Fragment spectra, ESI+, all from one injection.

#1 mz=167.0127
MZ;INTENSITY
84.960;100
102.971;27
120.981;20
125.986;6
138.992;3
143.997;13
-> Likely inorganic or metal-containing ion. Confidence 0.80. RT = 8.1 min

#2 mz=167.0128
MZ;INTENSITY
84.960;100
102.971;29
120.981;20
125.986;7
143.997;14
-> Likely inorganic or metal-containing ion. Confidence 0.80. RT = 8.2 min

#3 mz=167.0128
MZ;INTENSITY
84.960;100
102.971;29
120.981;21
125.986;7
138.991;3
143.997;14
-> Likely inorganic or metal-containing ion. Confidence 0.80. RT = 8.3 min

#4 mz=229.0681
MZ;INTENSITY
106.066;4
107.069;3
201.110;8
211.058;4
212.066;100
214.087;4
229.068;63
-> Ion C14H13OS+, likely [M+H]+ of C14H12OS; structure open. A better scan would help confirm this. Confidence 0.91. RT = 8.3 min.
Annotated peaks: 229.068 precursor; 212.066 C14H12S+•
Candidates for C14H12OS [M+H]+, with the chance of each: tibenzate, O=C(SCc1ccccc1)c1ccccc1 0.44; S-(4-methylphenyl) benzenecarbothioate, Cc1ccc(SC(=O)c2ccccc2)cc1 0.09; (3-methylsulfanylphenyl)-phenylmethanone, CSc1cccc(C(=O)c2ccccc2)c1 0.04; other 0.43

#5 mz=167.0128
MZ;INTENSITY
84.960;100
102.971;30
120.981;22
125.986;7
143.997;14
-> Likely inorganic or metal-containing ion. Confidence 0.80. RT = 8.4 min

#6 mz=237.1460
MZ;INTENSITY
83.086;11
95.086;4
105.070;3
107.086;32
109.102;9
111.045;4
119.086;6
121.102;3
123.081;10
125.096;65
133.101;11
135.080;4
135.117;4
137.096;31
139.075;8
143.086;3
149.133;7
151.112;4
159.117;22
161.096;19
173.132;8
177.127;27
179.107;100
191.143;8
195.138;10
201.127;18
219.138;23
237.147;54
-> Ion C12H22NaO3+, likely [M+Na]+ of C12H22O3; structure open. This ion alone may not settle the call. Confidence 0.83. RT = 8.4 min.
Annotated peaks: 237.147 precursor; 195.138 C12H19O2+ (H3NaO lost); 177.127 C12H17O+ (H5NaO2 lost); 159.117 C12H15+ (H7NaO3 lost); 151.112 C10H15O+ (C2H7NaO2 lost); 149.133 C11H17+ (CH5NaO3 lost); 139.075 C8H11O2+ (C4H11NaO lost); 137.096 C9H13O+ (C3H9NaO2 lost); 135.117 C10H15+ (C2H7NaO3 lost); 133.101 C10H13+ (C2H9NaO3 lost); 125.096 C8H13O+ (C4H9NaO2 lost); 123.081 C8H11O+ (C4H11NaO2 lost); 119.086 C9H11+ (C3H11NaO3 lost); 111.045 C6H7O2+ (C6H15NaO lost); 109.102 C8H13+ (C4H9NaO3 lost); 107.086 C8H11+ (C4H11NaO3 lost); 83.086 C6H11+ (C6H11NaO3 lost)

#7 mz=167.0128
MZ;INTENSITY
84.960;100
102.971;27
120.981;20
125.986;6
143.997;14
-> Likely inorganic or metal-containing ion. Confidence 0.80. RT = 8.5 min

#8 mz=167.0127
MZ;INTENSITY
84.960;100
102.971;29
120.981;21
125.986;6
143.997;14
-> Likely inorganic or metal-containing ion. Confidence 0.80. RT = 8.6 min

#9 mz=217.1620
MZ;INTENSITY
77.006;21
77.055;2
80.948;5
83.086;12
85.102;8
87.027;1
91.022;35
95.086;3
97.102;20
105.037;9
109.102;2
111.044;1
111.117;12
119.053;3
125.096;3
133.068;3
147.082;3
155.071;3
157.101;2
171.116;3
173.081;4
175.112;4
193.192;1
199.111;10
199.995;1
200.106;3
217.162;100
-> Ion C12H25OS+, likely [M+H]+ of C12H24OS; structure open. A better scan would help confirm this. Confidence 0.91. RT = 8.6 min.
Annotated peaks: 217.162 precursor; 133.068 C6H13OS+ (C6H12 lost); 125.096 C8H13O+ (C4H12S lost); 119.053 C5H11OS+ (C7H14 lost); 111.117 C8H15+ (C4H10OS lost); 109.102 C8H13+ (C4H12OS lost); 105.037 C4H9OS+ (C8H16 lost); 97.102 C7H13+ (C5H12OS lost); 95.086 C7H11+ (C5H14OS lost); 91.022 C3H7OS+ (C9H18 lost); 87.027 C4H7S+ (C8H18O lost); 85.102 C6H13+ (C6H12OS lost); 83.086 C6H11+ (C6H14OS lost); 77.006 C2H5OS+ (C10H20 lost)

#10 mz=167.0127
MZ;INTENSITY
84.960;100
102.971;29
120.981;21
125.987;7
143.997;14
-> Likely inorganic or metal-containing ion. Confidence 0.80. RT = 8.7 min

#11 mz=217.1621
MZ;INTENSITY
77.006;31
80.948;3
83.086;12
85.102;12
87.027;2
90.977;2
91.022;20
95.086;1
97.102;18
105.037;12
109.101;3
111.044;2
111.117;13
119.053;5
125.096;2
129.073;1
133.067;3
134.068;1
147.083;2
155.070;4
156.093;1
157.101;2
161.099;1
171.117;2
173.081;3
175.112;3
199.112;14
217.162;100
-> Ion C12H25OS+, likely [M+H]+ of C12H24OS; structure open. A better scan would help confirm this. Confidence 0.85. RT = 8.8 min.
Annotated peaks: 217.162 precursor; 147.083 C7H15OS+ (C5H10 lost); 129.073 C7H13S+ (C5H12O lost); 125.096 C8H13O+ (C4H12S lost); 119.053 C5H11OS+ (C7H14 lost); 111.117 C8H15+ (C4H10OS lost); 109.101 C8H13+ (C4H12OS lost); 105.037 C4H9OS+ (C8H16 lost); 97.102 C7H13+ (C5H12OS lost); 95.086 C7H11+ (C5H14OS lost); 91.022 C3H7OS+ (C9H18 lost); 87.027 C4H7S+ (C8H18O lost); 85.102 C6H13+ (C6H12OS lost); 83.086 C6H11+ (C6H14OS lost); 77.006 C2H5OS+ (C10H20 lost)

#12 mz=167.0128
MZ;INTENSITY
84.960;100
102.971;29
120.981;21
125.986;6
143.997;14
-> Likely inorganic or metal-containing ion. Confidence 0.80. RT = 8.8 min

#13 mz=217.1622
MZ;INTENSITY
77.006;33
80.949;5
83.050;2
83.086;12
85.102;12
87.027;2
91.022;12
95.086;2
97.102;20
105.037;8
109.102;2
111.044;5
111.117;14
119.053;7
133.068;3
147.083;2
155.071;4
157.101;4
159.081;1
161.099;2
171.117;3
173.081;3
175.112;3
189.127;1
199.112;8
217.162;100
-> Ion C12H25OS+, likely [M+H]+ of C12H24OS; structure open. Confidence 0.89. RT = 8.9 min.
Annotated peaks: 217.162 precursor; 133.068 C6H13OS+ (C6H12 lost); 119.053 C5H11OS+ (C7H14 lost); 111.117 C8H15+ (C4H10OS lost); 109.102 C8H13+ (C4H12OS lost); 105.037 C4H9OS+ (C8H16 lost); 97.102 C7H13+ (C5H12OS lost); 95.086 C7H11+ (C5H14OS lost); 91.022 C3H7OS+ (C9H18 lost); 87.027 C4H7S+ (C8H18O lost); 85.102 C6H13+ (C6H12OS lost); 83.086 C6H11+ (C6H14OS lost); 83.050 C5H7O+ (C7H18S lost); 77.006 C2H5OS+ (C10H20 lost)

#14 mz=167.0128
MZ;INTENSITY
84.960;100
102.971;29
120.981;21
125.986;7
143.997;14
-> Likely inorganic or metal-containing ion. Confidence 0.80. RT = 8.9 min

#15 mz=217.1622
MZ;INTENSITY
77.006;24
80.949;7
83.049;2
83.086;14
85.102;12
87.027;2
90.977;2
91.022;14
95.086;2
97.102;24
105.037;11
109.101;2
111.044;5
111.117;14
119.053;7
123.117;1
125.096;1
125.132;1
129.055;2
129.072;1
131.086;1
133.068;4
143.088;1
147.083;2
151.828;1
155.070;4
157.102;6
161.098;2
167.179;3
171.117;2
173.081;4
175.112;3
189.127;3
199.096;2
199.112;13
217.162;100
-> Ion C12H25OS+, likely [M+H]+ of C12H24OS; structure open. Confidence 0.89. RT = 9.0 min.
Annotated peaks: 217.162 precursor; 167.179 C12H23+ (H2OS lost); 133.068 C6H13OS+ (C6H12 lost); 125.132 C9H17+ (C3H8OS lost); 125.096 C8H13O+ (C4H12S lost); 123.117 C9H15+ (C3H10OS lost); 119.053 C5H11OS+ (C7H14 lost); 111.117 C8H15+ (C4H10OS lost); 109.101 C8H13+ (C4H12OS lost); 105.037 C4H9OS+ (C8H16 lost); 97.102 C7H13+ (C5H12OS lost); 95.086 C7H11+ (C5H14OS lost); 91.022 C3H7OS+ (C9H18 lost); 87.027 C4H7S+ (C8H18O lost); 85.102 C6H13+ (C6H12OS lost); 83.086 C6H11+ (C6H14OS lost); 83.049 C5H7O+ (C7H18S lost); 77.006 C2H5OS+ (C10H20 lost)

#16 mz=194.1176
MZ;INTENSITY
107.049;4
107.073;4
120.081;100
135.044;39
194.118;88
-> Tentatively Ethyl L-phenylalanate, CCOC(=O)C(N)Cc1ccccc1 (C11H15NO2, [M+H]+). Confidence 0.60. RT = 9.0 min.
Annotated peaks: 194.118 precursor; 135.044 C8H7O2+ (C3H9N lost); 120.081 C8H10N+ (C3H6O2 lost)
Candidates for C11H15NO2 [M+H]+, with the chance of each: Ethyl L-phenylalanate, CCOC(=O)C(N)Cc1ccccc1 0.60; other 0.40

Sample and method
Source given for the study: environmental samples
MS platform: Q Exactive
Study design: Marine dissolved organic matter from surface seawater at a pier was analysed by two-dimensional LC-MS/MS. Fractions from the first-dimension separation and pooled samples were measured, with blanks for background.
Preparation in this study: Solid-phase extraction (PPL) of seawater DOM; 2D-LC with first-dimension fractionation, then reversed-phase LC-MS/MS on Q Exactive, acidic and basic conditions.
Run details: material: seawater dissolved organic matter; setting: surface seawater, pier; method: acidic mobile phase
Data set: 2D-DOM I
Accession: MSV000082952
